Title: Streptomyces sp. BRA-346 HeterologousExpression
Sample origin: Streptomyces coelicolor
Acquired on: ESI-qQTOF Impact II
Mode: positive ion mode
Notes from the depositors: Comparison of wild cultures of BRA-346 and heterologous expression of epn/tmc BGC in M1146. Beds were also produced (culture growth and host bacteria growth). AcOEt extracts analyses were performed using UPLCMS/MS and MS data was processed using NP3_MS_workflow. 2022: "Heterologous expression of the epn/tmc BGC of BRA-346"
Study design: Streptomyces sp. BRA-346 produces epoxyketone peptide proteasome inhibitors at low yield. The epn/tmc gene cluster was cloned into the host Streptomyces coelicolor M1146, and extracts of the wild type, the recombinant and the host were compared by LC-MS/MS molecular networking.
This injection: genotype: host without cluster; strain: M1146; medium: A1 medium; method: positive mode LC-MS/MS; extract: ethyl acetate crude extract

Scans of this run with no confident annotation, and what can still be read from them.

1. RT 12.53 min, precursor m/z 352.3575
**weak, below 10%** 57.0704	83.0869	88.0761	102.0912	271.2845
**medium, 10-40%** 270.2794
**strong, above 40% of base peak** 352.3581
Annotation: Tentatively N-cyclohexylheptadecanamide, CCCCCCCCCCCCCCCCC(=O)NC1CCCCC1 or a related isomer (C23H45NO, [M+H]+). Confidence 0.68.
Structure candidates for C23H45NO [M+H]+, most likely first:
  N-cyclohexylheptadecanamide, CCCCCCCCCCCCCCCCC(=O)NC1CCCCC1 0.68
  none of these 0.32
Fragment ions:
  352.3581 C23H46NO+ precursor
  270.2794 C17H36NO+
  102.0912 C5H12NO+
  88.0761 C4H10NO+
  57.0704 C4H9+

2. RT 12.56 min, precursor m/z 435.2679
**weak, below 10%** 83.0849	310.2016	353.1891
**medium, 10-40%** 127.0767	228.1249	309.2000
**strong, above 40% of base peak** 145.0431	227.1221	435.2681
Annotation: By mass alone: 83.0849 C6H11+. Tentative formulas, best first: C24H39N2O3S+ 0.19. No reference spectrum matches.

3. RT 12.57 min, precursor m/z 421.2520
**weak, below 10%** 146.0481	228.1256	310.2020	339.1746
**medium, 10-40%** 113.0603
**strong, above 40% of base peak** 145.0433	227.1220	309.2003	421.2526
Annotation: By mass alone: 113.0603 C6H9O2+. Tentative formulas, best first: C23H37N2O3S+ 0.49. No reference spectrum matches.

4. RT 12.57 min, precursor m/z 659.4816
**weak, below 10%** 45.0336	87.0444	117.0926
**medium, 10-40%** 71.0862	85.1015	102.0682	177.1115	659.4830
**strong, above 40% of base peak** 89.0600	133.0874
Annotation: By mass alone: 89.0600 C4H9O2+, 87.0444 C4H7O2+, 85.1015 C6H13+, 45.0336 C2H5O+. No confident formula. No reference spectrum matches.

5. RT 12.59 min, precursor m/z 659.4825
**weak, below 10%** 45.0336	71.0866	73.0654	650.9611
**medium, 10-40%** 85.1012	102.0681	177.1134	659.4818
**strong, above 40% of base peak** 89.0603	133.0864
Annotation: By mass alone: 133.0864 C6H13O3+, 89.0603 C4H9O2+, 85.1012 C6H13+, 73.0654 C4H9O+, 45.0336 C2H5O+. No confident formula. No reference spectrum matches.

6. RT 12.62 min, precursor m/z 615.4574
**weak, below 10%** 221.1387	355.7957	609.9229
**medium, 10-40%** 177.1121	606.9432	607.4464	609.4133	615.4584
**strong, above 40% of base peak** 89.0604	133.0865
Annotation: By mass alone: 133.0865 C6H13O3+. No confident formula. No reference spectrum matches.

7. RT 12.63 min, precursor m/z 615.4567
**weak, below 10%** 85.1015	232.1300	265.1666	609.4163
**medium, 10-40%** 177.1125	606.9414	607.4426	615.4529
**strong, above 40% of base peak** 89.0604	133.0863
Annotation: By mass alone: 133.0863 C6H13O3+, 89.0604 C4H9O2+, 85.1015 C6H13+. Tentative formulas, best first: C33H63N2O8+ 0.17. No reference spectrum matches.

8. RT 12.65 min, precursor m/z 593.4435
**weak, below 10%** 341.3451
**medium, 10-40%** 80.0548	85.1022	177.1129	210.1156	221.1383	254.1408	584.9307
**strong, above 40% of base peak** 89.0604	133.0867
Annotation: By mass alone: 89.0604 C4H9O2+. No confident formula. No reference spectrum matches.

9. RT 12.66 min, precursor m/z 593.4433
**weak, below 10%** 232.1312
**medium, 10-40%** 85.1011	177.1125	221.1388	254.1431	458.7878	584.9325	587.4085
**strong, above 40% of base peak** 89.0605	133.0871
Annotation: By mass alone: 85.1011 C6H13+. No confident formula. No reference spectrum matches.

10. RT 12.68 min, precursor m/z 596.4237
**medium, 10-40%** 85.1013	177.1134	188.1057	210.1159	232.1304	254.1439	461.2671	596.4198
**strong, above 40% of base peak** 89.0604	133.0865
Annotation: By mass alone: 133.0865 C6H13O3+, 89.0604 C4H9O2+, 85.1013 C6H13+. No confident formula. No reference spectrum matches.

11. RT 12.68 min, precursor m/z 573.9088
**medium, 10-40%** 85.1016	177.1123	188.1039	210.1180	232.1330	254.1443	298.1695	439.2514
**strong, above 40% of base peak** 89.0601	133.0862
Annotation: By mass alone: 133.0862 C6H13O3+, 89.0601 C4H9O2+, 85.1016 C6H13+. No confident formula. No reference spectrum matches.

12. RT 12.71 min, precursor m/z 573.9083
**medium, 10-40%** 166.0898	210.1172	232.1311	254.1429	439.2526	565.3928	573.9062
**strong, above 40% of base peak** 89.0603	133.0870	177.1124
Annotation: By mass alone: 89.0603 C4H9O2+. No confident formula. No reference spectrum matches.

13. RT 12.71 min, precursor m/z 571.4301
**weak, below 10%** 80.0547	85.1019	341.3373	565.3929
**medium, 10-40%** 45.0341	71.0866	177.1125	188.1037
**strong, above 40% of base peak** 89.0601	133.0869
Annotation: By mass alone: 89.0601 C4H9O2+, 45.0341 C2H5O+. No confident formula. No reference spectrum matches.

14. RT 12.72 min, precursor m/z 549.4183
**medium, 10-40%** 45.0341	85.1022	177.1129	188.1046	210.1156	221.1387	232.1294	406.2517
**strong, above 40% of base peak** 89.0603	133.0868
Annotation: By mass alone: 89.0603 C4H9O2+, 45.0341 C2H5O+. No confident formula. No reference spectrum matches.

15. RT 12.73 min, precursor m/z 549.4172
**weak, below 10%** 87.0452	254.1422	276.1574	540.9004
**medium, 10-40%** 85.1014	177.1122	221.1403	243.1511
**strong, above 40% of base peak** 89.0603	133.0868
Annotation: By mass alone: 89.0603 C4H9O2+, 85.1014 C6H13+. No confident formula. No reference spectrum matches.

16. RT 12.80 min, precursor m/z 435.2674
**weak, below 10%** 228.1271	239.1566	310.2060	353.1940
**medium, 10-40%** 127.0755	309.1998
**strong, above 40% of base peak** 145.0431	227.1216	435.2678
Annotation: Tentative formulas, best first: C24H39N2O3S+ 0.50. If right, neutral C24H38N2O3S, [M+H]+. Assuming C24H39N2O3S+: assigned ions: 353.1940 C23H29OS+, 309.1998 C17H29N2OS+, 227.1216 C11H19N2OS+, 145.0431 C5H9N2OS+, 127.0755 C7H11O2+. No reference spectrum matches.

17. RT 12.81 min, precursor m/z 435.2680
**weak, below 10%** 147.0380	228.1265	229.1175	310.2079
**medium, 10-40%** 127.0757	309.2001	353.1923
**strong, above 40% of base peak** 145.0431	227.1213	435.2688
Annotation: By mass alone: 127.0757 C7H11O2+. Tentative formulas, best first: C24H39N2O3S+ 0.28. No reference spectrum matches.

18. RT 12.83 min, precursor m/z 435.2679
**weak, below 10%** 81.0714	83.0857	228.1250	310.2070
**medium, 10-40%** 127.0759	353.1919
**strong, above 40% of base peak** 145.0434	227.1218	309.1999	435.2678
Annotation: By mass alone: 127.0759 C7H11O2+. Tentative formulas, best first: C24H39N2O3S+ 0.26. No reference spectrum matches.

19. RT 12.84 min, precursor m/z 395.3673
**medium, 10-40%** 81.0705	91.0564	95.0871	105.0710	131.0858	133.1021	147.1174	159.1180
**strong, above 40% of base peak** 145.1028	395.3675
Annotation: Tentative composition C29H47+.

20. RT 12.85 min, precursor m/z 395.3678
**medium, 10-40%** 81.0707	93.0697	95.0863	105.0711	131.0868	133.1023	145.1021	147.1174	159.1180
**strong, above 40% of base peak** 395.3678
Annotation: Tentative composition C29H47+. Likely class: Steroids and steroid derivatives. A better scan would help confirm this. Confidence 0.86.
Structure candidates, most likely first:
  Ikshusterol, CCC(CCC(C)C1CCC2C3C(O)C=C4CC(O)CCC4(C)C3CCC12C)C(C)C as [M+H-2H2O]+ 0.15
  Stigmast-4-ene-3,6-diol, CCC(CCC(C)C1CCC2C3CC(O)C4=CC(O)CCC4(C)C3CCC12C)C(C)C as [M+H-2H2O]+ 0.04
  CCC(CCC(C)C1CCC2C3C=CC4=CC=CCC4(C)C3CCC12C)C(C)C as [M+H]+ 0.03
  none of these 0.78
Fragment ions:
  395.3678 C29H47+ precursor
  147.1174 C11H15+
  145.1021 C11H13+
  95.0863 C7H11+
  93.0697 C7H9+
  81.0707 C6H9+

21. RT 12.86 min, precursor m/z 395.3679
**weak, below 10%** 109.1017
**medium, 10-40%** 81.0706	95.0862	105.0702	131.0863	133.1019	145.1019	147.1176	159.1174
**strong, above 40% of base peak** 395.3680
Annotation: Tentative composition C29H47+. Likely class: Steroids and steroid derivatives. Confidence 0.88.
Structure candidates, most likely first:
  Ikshusterol, CCC(CCC(C)C1CCC2C3C(O)C=C4CC(O)CCC4(C)C3CCC12C)C(C)C as [M+H-2H2O]+ 0.19
  Stigmast-4-ene-3,6-diol, CCC(CCC(C)C1CCC2C3CC(O)C4=CC(O)CCC4(C)C3CCC12C)C(C)C as [M+H-2H2O]+ 0.04
  CCC(CCC(C)C1CCC2C3C=CC4=CC=CCC4(C)C3CCC12C)C(C)C as [M+H]+ 0.04
  none of these 0.73
Fragment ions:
  395.3680 C29H47+ precursor
  159.1174 C12H15+
  147.1176 C11H15+
  145.1019 C11H13+
  133.1019 C10H13+
  131.0863 C10H11+
  109.1017 C8H13+
  105.0702 C8H9+
  95.0862 C7H11+
  81.0706 C6H9+

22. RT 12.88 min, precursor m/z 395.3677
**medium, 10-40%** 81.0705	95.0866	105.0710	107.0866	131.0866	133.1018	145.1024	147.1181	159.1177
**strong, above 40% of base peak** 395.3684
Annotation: Tentative composition C29H47+. A better scan would help confirm this.

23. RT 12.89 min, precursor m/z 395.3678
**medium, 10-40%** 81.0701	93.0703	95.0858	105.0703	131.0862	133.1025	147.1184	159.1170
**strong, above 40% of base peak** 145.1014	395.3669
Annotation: Ion C29H47+, likely [M+H-2H2O]+ of C29H50O2; structure open. Likely class: Steroids and steroid derivatives. Confidence 0.85.
Fragment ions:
  395.3669 C29H47+ precursor
  159.1170 C12H15+
  145.1014 C11H13+
  131.0862 C10H11+
  105.0703 C8H9+
  95.0858 C7H11+
  93.0703 C7H9+
  81.0701 C6H9+

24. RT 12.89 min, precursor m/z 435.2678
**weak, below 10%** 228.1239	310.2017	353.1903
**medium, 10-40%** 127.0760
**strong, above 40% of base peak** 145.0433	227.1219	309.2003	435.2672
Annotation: Tentative formulas, best first: C24H39N2O3S+ 0.25. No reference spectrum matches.

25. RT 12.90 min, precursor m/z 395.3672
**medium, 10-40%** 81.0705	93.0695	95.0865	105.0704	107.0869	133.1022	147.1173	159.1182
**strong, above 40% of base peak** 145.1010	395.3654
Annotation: Ion C29H47+, likely [M+H-2H2O]+ of C29H50O2; structure open. Confidence 0.84.
Fragment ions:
  395.3654 C29H47+ precursor
  147.1173 C11H15+
  145.1010 C11H13+
  133.1022 C10H13+
  105.0704 C8H9+
  93.0695 C7H9+
  81.0705 C6H9+

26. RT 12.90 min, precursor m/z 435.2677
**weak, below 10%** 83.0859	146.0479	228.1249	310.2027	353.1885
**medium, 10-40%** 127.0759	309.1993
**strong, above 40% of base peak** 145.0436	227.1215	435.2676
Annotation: Tentative formulas, best first: C24H39N2O3S+ 0.67. If right, neutral C24H38N2O3S, [M+H]+. Assuming C24H39N2O3S+: peaks explained: 353.1885 C18H29N2O3S+, 309.1993 C17H29N2OS+, 227.1215 C11H19N2OS+, 145.0436 C5H9N2OS+, 127.0759 C7H11O2+. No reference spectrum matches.

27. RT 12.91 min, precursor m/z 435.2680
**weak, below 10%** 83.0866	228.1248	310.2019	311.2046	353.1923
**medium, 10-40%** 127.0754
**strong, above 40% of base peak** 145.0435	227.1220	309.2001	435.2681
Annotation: By mass alone: 127.0754 C7H11O2+. Tentative formulas, best first: C24H39N2O3S+ 0.26. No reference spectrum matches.

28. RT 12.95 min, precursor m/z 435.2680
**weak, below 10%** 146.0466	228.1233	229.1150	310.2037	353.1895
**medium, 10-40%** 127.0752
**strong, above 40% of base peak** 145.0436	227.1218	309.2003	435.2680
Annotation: By mass alone: 127.0752 C7H11O2+. Tentative formulas, best first: C24H39N2O3S+ 0.11. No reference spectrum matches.

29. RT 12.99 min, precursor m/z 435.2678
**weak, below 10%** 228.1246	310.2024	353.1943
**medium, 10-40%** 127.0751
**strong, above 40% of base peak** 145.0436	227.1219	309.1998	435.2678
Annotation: By mass alone: 127.0751 C7H11O2+. Tentative formulas, best first: C24H39N2O3S+ 0.24. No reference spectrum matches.

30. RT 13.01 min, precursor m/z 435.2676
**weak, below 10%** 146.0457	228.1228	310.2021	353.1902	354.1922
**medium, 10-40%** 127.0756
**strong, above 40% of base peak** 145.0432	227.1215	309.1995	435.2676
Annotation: By mass alone: 127.0756 C7H11O2+. Tentative formulas, best first: C24H39N2O3S+ 0.50. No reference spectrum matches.

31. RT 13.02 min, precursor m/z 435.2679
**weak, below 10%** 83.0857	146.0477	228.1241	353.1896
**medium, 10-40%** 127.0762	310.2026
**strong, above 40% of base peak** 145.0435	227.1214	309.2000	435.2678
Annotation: Tentative formulas, best first: C24H39N2O3S+ 0.21. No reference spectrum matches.

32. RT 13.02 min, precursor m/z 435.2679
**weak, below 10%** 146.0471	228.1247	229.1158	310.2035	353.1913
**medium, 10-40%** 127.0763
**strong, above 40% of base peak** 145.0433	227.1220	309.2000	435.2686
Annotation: Tentative formulas, best first: C24H39N2O3S+ 0.11. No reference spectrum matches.

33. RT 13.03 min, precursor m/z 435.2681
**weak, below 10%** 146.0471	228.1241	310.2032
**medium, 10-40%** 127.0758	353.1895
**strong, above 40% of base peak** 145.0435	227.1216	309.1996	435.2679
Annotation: By mass alone: 127.0758 C7H11O2+. Tentative formulas, best first: C24H39N2O3S+ 0.09. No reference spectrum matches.

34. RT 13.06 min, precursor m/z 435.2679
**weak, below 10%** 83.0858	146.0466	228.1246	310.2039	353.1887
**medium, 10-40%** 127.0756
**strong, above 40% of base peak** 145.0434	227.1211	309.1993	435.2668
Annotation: By mass alone: 127.0756 C7H11O2+. Tentative formulas, best first: C24H39N2O3S+ 0.31. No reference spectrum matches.
